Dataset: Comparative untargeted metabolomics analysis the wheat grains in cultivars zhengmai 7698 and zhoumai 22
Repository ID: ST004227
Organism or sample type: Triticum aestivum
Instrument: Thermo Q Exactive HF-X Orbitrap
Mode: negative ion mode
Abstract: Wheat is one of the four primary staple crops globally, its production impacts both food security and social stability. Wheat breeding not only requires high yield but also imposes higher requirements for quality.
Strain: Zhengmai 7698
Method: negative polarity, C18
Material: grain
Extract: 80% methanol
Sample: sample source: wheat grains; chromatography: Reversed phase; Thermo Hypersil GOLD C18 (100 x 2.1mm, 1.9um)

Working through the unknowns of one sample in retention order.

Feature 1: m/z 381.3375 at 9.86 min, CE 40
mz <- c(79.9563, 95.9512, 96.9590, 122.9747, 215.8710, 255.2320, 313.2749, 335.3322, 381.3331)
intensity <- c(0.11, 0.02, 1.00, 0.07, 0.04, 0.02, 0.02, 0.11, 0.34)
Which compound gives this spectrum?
Tentative composition C24H45O3-. This scan alone may not settle the call. The spectrum may be mixed.

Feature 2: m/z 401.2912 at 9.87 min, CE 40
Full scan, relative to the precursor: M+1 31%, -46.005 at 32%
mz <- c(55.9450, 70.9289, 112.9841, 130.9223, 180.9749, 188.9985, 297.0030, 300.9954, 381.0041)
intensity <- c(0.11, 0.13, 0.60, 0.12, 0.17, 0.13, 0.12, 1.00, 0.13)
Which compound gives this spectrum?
Tentative composition C22H41O6-. This scan alone may not settle the call. Much of the strong signal is not assigned to this ion.

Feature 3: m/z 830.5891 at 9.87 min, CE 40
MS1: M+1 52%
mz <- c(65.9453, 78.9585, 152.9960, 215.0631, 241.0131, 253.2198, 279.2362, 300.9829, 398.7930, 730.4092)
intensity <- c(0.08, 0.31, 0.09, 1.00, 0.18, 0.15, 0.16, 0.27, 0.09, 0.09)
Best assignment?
Tentative composition C45H85NO10P-. This scan alone may not settle the call.

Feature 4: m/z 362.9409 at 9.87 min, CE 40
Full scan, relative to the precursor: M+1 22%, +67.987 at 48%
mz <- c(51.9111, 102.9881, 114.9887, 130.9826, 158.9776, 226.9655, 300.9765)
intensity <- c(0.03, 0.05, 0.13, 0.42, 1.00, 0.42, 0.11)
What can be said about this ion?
Reads as inorganic or metal-containing ion.

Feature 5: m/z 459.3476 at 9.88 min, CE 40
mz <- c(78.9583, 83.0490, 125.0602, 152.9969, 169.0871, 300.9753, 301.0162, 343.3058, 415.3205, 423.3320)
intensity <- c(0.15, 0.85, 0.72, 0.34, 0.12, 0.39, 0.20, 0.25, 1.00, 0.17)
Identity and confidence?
Likely formula C29H48O4 ([M-H]-, ion C29H47O4-). The spectrum may be mixed.
Peak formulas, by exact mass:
- 415.3205: C27H43O3- (C2H4O lost)
- 125.0602: C7H9O2-
- 83.0490: C5H7O-
Chance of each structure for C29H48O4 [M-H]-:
- Lexacalcitol, C=C1C(=CC=C2CCCC3(C)C2CCC3C(C)OCCCC(O)(CC)CC)CC(O)CC1O, p=36%
- C=C1C(=CC=C2CCCC3(C)C2CCC3C(C)C(O)CCCCC(C)(C)O)CC(O)CC1O, p=17%
- C=C1C(=CC=C2CC(CCO)CC3(C)C2CCC3C(C)CCCC(C)(C)O)CC(O)CC1O, p=4%
- something else, p=43%

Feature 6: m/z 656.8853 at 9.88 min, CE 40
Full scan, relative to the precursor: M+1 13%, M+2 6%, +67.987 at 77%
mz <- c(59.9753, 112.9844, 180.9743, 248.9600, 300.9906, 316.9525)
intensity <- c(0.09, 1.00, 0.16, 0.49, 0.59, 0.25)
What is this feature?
Reads as inorganic or metal-containing ion.

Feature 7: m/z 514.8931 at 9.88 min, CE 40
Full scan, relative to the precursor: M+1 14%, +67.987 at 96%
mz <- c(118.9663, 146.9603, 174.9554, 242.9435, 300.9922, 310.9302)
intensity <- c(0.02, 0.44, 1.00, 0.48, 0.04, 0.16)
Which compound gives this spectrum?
Reads as inorganic or metal-containing ion. This scan alone may not settle the call.

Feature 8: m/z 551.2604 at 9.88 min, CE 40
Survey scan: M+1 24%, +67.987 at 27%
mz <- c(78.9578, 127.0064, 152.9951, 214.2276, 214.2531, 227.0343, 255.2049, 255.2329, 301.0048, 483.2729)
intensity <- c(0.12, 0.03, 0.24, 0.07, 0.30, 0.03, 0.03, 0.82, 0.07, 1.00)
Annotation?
Tentative composition C23H45NaO11P-. Another ion of the same compound would help confirm this.

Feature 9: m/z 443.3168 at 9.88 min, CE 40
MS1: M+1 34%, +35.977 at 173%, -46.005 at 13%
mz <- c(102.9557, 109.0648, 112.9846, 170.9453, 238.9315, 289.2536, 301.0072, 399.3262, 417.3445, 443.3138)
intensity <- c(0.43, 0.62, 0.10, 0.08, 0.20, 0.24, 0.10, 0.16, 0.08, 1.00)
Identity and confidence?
Tentative composition C28H43O4-.

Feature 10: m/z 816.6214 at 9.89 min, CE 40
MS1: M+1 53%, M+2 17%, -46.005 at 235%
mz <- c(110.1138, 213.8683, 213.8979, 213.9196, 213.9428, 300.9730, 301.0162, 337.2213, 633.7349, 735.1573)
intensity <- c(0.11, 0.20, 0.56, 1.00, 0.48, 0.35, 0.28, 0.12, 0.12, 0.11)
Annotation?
Tentative composition C45H86NO11-. Another ion of the same compound would help confirm this. Much of the strong signal is not assigned to this ion.

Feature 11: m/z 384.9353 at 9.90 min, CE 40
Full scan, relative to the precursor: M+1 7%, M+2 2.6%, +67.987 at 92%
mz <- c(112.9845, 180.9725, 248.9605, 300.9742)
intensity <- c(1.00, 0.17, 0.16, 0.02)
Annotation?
Reads as salt cluster ion (C6O6F9Na2-).

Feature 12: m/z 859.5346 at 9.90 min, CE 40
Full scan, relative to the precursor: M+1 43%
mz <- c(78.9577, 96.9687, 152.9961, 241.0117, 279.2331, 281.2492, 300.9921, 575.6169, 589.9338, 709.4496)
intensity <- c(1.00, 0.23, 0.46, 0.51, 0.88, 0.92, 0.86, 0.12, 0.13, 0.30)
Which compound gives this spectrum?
Composition C45H80O13P-; not identified further. This scan alone may not settle the call.

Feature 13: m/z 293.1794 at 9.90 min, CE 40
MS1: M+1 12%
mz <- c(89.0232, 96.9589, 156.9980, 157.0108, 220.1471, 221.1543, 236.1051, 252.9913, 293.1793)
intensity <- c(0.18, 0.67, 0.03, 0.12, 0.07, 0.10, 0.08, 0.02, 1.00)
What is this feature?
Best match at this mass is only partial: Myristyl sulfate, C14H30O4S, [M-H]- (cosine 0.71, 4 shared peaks). Tentative formulas, best first: C14H29O4S- (53% of fragment height). If right, neutral C14H30O4S, [M-H]-. Under C14H29O4S-: assigned ions: 96.9589 HO4S-, 89.0232 C3H5O3-.

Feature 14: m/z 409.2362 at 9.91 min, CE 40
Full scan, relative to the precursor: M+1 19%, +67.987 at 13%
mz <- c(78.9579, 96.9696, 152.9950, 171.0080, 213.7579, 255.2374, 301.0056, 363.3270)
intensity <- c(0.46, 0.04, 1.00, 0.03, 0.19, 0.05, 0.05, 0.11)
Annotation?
Likely the lipid LPA 16:0 (C19H39O7P, [M-H]-).
Peak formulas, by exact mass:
- 152.9950: C3H6O5P-
- 96.9696: H2O4P-
- 78.9579: O3P-

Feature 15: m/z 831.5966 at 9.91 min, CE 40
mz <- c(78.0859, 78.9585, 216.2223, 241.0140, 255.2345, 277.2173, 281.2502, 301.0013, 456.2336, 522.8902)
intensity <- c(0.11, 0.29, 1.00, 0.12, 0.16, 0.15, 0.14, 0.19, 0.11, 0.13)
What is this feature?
Tentative composition C45H85NO10P-. The selected precursor is its M+1 isotope peak. The spectrum may be mixed.

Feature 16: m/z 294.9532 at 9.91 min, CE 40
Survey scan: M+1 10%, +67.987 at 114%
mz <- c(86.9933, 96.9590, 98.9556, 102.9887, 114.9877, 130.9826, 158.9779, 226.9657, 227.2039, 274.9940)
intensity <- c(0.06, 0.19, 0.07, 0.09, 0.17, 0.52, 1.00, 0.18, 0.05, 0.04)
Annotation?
Reads as inorganic or metal-containing ion.

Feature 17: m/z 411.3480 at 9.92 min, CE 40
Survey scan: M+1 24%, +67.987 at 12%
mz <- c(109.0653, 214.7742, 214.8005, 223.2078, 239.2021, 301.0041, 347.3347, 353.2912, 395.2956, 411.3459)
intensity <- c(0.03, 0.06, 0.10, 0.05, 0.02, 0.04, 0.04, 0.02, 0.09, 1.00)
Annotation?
Composition C25H47O4-; not identified further.

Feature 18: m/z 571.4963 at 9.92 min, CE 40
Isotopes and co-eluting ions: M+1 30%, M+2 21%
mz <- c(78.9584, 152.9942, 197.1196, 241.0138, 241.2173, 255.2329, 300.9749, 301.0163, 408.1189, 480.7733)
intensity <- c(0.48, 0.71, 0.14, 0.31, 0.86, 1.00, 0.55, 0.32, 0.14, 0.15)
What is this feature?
Tentative composition C34H68ClN2O2-. Another ion of the same compound would help confirm this.

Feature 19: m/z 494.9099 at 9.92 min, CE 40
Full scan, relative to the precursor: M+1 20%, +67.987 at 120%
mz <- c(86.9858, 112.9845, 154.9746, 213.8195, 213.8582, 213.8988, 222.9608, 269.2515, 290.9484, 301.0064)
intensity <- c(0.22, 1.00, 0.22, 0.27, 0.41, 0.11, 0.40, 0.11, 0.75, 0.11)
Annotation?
Reads as inorganic or metal-containing ion.

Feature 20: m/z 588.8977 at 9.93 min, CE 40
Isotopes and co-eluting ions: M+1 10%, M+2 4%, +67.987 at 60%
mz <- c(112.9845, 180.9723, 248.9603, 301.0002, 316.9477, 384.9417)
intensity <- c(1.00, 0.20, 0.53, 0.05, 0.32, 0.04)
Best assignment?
Reads as inorganic or metal-containing ion.

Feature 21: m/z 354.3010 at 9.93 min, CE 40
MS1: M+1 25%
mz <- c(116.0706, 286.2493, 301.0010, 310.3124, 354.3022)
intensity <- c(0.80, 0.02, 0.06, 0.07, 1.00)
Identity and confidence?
Tentative formulas, best first: C21H40NO3- (48% of fragment height). If right, neutral C21H41NO3, [M-H]-.

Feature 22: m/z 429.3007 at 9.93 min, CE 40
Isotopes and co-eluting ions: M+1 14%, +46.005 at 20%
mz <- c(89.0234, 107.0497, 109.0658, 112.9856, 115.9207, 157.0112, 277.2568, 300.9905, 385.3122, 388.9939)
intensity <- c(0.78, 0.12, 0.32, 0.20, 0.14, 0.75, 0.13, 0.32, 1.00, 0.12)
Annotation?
No confident match or formula.

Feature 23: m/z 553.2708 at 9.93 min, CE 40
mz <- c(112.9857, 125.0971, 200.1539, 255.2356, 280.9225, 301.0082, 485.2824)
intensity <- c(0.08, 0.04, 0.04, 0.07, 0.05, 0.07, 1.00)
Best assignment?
Tentative composition C30H43NaO6P-. Another ion of the same compound would help confirm this. The spectrum may be mixed.

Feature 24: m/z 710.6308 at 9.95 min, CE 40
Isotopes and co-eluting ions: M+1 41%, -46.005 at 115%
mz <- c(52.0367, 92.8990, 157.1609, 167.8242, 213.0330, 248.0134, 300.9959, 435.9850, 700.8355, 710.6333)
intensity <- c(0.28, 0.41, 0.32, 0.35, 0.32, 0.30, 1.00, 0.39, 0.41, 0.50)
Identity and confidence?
Tentative composition C43H84NO6-. Another ion of the same compound would help confirm this. Much of the strong signal is not assigned to this ion.

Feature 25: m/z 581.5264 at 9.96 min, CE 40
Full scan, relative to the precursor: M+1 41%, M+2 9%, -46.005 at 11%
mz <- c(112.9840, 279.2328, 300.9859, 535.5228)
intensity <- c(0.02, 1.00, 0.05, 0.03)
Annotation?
Composition C35H69N2O4-; not identified further. Another ion of the same compound would help confirm this.

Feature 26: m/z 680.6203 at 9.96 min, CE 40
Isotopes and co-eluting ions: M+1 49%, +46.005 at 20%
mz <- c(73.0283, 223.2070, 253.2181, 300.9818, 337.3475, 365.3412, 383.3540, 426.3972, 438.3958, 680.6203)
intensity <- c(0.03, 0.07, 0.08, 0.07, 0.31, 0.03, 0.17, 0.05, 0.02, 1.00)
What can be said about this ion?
Not annotated.

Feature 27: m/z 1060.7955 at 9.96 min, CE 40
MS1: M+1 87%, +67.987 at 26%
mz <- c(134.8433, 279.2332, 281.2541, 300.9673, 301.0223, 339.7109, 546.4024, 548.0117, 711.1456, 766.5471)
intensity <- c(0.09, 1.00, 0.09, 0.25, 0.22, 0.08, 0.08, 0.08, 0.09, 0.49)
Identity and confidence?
Tentative composition C62H111NO10P-.

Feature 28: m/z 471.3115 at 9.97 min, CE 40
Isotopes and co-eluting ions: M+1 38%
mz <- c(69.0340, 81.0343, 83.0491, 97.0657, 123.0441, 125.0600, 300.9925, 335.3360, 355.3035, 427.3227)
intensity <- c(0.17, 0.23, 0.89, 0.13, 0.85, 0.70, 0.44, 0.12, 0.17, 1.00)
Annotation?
Unassigned.

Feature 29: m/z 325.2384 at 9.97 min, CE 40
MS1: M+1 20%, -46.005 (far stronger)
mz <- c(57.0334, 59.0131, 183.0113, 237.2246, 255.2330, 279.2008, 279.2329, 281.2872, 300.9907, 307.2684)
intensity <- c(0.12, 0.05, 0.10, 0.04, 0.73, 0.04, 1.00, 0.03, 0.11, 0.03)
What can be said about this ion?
Tentative composition C19H33O4-.

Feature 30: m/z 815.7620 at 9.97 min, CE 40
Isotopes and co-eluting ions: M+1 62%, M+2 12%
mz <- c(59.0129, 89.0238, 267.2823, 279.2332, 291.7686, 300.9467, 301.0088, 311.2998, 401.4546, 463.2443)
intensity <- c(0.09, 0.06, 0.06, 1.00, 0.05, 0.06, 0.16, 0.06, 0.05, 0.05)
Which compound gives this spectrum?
Unassigned.
